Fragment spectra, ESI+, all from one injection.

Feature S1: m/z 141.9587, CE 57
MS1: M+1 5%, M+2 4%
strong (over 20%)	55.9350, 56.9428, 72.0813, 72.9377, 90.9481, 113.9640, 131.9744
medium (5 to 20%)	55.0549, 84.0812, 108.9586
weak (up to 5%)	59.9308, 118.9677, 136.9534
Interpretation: Reads as inorganic or metal-containing ion. Retention 1.4 min.

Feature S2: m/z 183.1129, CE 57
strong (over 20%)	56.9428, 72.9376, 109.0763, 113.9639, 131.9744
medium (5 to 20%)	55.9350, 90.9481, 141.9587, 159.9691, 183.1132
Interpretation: Reads as inorganic or metal-containing ion. This scan alone may not settle the call. The spectrum may be mixed. Retention 1.4 min.

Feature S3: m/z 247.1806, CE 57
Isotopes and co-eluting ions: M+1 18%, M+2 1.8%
strong (over 20%)	98.0968 [C6H12N+ from *C1CCCCN1C], 247.1805 [C15H23N2O+ precursor]
medium (5 to 20%)	70.0656 [C4H8N+]
Interpretation: Likely mepivacaine, Cc1cccc(C)c1NC(=O)C1CCCCN1C (C15H22N2O, [M+H]+). Class: Piperidines. Retention 1.4 min.
Candidates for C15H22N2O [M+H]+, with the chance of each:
- mepivacaine, Cc1cccc(C)c1NC(=O)C1CCCCN1C: 0.84
- CCN1CCCC1C(=O)Nc1c(C)cccc1C (in silico): 0.03
- none of these: 0.13

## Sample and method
MS platform: Thermo Q Exactive HF hybrid Orbitrap
Material: bacterial growth medium
Run type: medium control
Medium: Brain Heart Infusion
Treatment: Mepivacainehydrochloride
Dose: 20 µM
Dataset: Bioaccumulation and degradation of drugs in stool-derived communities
